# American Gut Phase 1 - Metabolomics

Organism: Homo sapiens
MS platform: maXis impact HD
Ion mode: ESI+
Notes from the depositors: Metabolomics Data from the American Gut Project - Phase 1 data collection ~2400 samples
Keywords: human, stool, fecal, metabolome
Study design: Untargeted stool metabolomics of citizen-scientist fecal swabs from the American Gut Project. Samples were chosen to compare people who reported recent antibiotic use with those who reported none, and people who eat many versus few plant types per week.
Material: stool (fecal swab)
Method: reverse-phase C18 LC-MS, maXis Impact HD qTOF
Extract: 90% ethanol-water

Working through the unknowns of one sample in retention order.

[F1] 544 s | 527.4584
peak_list = [(160.075,100,"C10H10NO+"),(527.457,68,"C34H59N2O2+ (precursor)"),(177.101,16),(524.604,10),(525.421,6),(525.266,5),(525.378,5),(397.728,5),(154.097,4),(161.074,4),(510.418,4),(97.100,4),(175.105,4),(101.097,3),(79.053,3),(236.237,3),(98.978,3),(227.178,3),(368.380,3),(99.076,3),(186.056,3),(441.300,3),(174.090,3),(435.373,3),(346.314,3),(183.040,3),(524.523,3),(107.086,2)]
Annotation: Likely N-lignoceroyl-5-hydroxytryptamide, CCCCCCCCCCCCCCCCCCCCCCCC(=O)NCCc1c[nH]c2ccc(O)cc12 or a close isomer (C34H58N2O2, [M+H]+). (p = 0.75).
Chance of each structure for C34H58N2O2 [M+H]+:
- N-lignoceroyl-5-hydroxytryptamide, CCCCCCCCCCCCCCCCCCCCCCCC(=O)NCCc1c[nH]c2ccc(O)cc12 43%
- not listed 57%

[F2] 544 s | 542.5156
peak_list = [(542.512,100,"C33H68NO4+ (precursor)"),(524.503,45,"C33H66NO3+ loss of H2O"),(270.279,23,"C17H36NO+"),(252.267,22,"C17H34N+"),(525.502,21),(506.489,20,"C33H64NO2+ loss of 2 H2O"),(523.469,15),(240.269,12,"C16H34N+"),(109.100,10,"C8H13+"),(282.277,10,"C18H36NO+"),(87.042,8),(256.267,7),(283.267,7),(264.266,6,"C18H34N+"),(271.281,6),(184.139,6),(526.507,6),(524.428,6),(525.416,6),(300.301,6),(97.101,5,"C7H13+"),(111.113,5),(181.109,5),(317.277,5),(367.279,5),(506.991,5),(116.057,5),(405.404,5)]
Annotation: Probably Cer 33:0;O3, C33H67NO4, as [M+H]+. (p = 0.75)

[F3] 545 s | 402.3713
peak_list = [(402.371,100,"C27H48NO+ (precursor)"),(150.090,28,"C9H12NO+"),(132.081,10,"C9H10N+"),(171.107,5),(149.926,4),(268.120,4),(400.289,4),(258.213,3),(137.064,3),(151.091,3),(311.296,3),(133.082,3),(344.224,3),(308.282,2),(258.146,2)]
Annotation: Ion formula probably C27H48NO+. A better scan would help confirm this. (p = 0.77).
Chance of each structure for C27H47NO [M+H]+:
- 2,3-dimethyl-4-octadecylbenzamide, CCCCCCCCCCCCCCCCCCc1ccc(C(N)=O)c(C)c1C 9%
- 2,4-dimethyl-3-octadecylbenzamide, CCCCCCCCCCCCCCCCCCc1c(C)ccc(C(N)=O)c1C 4%
- N-[2-(4-methylphenyl)ethyl]octadecanamide, CCCCCCCCCCCCCCCCCC(=O)NCCc1ccc(C)cc1 3%
- not listed 84%

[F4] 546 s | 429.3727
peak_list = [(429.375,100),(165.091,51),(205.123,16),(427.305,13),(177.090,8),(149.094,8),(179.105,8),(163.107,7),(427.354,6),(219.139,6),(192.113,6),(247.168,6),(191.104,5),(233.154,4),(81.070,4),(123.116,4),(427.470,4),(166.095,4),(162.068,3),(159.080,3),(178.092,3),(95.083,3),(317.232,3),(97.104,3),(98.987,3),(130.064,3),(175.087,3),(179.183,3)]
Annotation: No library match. Tentative formulas, best first: C29H49O2+, score 0.68. Assuming C29H49O2+: peaks explained: 247.168 C16H23O2+, 205.123 C13H17O2+, 179.105 C11H15O2+, 177.090 C11H13O2+, 165.091 C10H13O2+, 159.080 C11H11O+, 149.094 C10H13O+, 123.116 C9H15+, 81.070 C6H9+.

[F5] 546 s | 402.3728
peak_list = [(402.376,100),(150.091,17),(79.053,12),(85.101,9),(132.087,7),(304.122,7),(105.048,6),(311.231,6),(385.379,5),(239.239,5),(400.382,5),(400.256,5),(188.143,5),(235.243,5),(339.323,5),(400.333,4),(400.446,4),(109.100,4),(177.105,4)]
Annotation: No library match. No confident formula. Small ions: 150.091 C9H12NO+, 109.100 C8H13+, 85.101 C6H13+.

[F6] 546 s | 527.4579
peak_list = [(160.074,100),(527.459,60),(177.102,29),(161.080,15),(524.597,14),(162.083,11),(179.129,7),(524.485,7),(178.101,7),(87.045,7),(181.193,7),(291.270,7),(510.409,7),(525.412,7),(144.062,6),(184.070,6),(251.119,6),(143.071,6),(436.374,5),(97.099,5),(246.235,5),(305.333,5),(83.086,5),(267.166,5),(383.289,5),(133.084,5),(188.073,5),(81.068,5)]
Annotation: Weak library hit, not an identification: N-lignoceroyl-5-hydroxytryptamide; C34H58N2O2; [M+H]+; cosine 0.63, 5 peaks. No confident formula.

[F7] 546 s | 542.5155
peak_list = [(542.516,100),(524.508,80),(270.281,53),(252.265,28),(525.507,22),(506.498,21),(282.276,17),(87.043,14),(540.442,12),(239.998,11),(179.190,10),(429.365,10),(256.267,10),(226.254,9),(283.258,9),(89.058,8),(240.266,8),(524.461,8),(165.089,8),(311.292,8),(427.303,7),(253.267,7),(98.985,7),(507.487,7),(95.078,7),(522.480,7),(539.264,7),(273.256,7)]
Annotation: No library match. No confident formula. Small ions: 89.058 C4H9O2+, 87.043 C4H7O2+.

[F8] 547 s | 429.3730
peak_list = [(429.373,100,"C29H49O2+ (precursor)"),(165.090,33,"C10H13O2+"),(205.122,9,"C13H17O2+"),(163.110,8),(177.088,6),(427.305,6),(149.093,4),(219.138,4,"C14H19O2+"),(191.103,4),(166.092,3),(247.168,3,"C16H23O2+ loss of C13H26"),(411.361,3,"C29H47O+ loss of H2O"),(289.212,2),(177.127,2,"C12H17O+"),(137.095,2,"C9H13O+"),(275.194,2),(167.071,2),(233.154,2),(317.246,2,"C21H33O2+ loss of C8H16"),(201.128,2),(401.346,2),(97.100,2,"C7H13+"),(303.230,2,"C20H31O2+ loss of C9H18"),(373.311,1),(261.181,1),(187.110,1,"C13H15O+"),(192.109,1),(345.276,1,"C23H37O2+ loss of C6H12")]
Annotation: The ion is C29H49O2+. A better scan would help confirm this. (p = 0.97)
